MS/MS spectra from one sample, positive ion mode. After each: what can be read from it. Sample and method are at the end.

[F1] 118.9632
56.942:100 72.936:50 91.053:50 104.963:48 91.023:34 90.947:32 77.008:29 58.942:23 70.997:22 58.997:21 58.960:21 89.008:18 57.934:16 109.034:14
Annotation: Likely inorganic or metal-containing ion. Estimated probability 0.80. RT 906 s.

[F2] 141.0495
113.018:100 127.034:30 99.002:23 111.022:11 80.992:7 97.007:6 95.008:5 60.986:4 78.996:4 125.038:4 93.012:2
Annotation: Precursor loses C2H4 to 113.018, C3H6 to 99.002. RT 904 s.

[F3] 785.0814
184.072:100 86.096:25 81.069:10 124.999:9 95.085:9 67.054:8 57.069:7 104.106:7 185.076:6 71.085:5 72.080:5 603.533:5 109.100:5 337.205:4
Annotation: Fragments with one fitting formula: 104.106 C5H14NO+, 95.085 C7H11+, 86.096 C5H12N+, 81.069 C6H9+, 71.085 C5H11+, 67.054 C5H7+, 57.069 C4H9+. RT 927 s.

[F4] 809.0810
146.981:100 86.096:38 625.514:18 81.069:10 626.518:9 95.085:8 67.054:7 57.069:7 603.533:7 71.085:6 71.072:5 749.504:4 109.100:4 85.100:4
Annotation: Fragments with one fitting formula: 95.085 C7H11+, 86.096 C5H12N+, 81.069 C6H9+, 71.085 C5H11+, 67.054 C5H7+, 57.069 C4H9+. RT 921 s.

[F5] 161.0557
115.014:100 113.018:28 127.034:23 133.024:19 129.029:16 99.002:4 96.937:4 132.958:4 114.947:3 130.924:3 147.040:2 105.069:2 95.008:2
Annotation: Precursor loses C2H4 to 133.024, CH4O to 129.029, C2H6O to 115.014. RT 926 s.

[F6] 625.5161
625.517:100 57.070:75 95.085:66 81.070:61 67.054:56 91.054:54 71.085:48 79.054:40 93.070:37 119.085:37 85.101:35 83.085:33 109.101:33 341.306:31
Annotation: Likely formula C41H70O5 ([M+H-H2O]+, ion C41H69O4+). Estimated probability 0.90. RT 932 s.
Fragment ions: m/z 57.070 C4H9+; m/z 67.054 C5H7+; m/z 71.085 C5H11+; m/z 79.054 C6H7+; m/z 81.070 C6H9+; m/z 83.085 C6H11+; m/z 85.101 C6H13+; m/z 91.054 C7H7+; m/z 93.070 C7H9+; m/z 95.085 C7H11+; m/z 109.101 C8H13+; m/z 119.085 C9H11+; m/z 625.517 C41H69O4+ (precursor)

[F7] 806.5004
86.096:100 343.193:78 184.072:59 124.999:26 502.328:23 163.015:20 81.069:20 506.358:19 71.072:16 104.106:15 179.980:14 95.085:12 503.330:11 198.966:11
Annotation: Fragments with one fitting formula: 104.106 C5H14NO+, 95.085 C7H11+, 86.096 C5H12N+, 81.069 C6H9+. Often a marker: 104.106 (choline); isomers are possible. RT 915 s.

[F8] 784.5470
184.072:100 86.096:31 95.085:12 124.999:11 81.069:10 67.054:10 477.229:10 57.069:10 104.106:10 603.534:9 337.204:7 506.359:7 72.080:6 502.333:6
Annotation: Ion formula probably C43H79NO9P+. RT 922 s.
Fragment ions: m/z 57.069 C4H9+; m/z 67.054 C5H7+; m/z 72.080 C4H10N+; m/z 81.069 C6H9+; m/z 86.096 C5H12N+; m/z 95.085 C7H11+; m/z 104.106 C5H14NO+; m/z 124.999 C2H6O4P+; m/z 184.072 C5H15NO4P+

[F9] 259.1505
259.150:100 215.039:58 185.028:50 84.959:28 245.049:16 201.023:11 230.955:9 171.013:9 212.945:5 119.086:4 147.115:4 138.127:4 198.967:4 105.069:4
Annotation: Fragments with one fitting formula: 147.115 C11H15+, 105.069 C8H9+. RT 934 s.

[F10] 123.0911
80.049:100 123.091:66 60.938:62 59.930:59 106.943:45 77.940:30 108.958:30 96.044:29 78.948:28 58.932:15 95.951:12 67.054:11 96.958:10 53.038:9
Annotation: Ion formula probably C7H11N2+. This spectrum alone may not be enough to confirm it. RT 914 s.

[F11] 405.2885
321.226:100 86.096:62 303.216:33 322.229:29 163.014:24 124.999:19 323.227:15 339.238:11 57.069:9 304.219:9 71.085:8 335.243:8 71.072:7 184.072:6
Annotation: Fragments with one fitting formula: 86.096 C5H12N+, 71.085 C5H11+, 57.069 C4H9+. RT 917 s.

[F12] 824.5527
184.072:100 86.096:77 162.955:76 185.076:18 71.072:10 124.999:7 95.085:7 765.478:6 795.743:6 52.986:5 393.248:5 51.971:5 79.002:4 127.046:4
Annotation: Probably PC 36:2, C44H84NO8P, as [M+K]+. This ion alone may not settle the call. Estimated probability 0.81. RT 899 s.
Fragment ions: m/z 79.002 CH3O4+; m/z 86.096 C5H12N+; m/z 95.085 C7H11+; m/z 162.955 C2H5KO4P+; m/z 765.478 C41H75KO8P+ (C3H9N lost)

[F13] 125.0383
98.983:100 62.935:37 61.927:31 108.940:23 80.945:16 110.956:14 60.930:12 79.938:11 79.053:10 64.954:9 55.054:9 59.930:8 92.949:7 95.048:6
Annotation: Unknown. RT 935 s.

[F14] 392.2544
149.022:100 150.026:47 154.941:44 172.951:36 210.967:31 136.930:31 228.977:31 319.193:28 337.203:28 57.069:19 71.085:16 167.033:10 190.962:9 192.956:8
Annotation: Fragments with one fitting formula: 71.085 C5H11+, 57.069 C4H9+. RT 924 s.

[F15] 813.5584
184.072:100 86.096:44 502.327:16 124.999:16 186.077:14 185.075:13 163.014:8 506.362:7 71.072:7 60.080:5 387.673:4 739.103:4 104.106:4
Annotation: Fragments with one fitting formula: 86.096 C5H12N+, 60.080 C3H10N+. RT 919 s.

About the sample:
Instrument: Orbitrap Fusion Lumos
Run type: blank
Method: C18 HSS T3, positive mode
Dataset: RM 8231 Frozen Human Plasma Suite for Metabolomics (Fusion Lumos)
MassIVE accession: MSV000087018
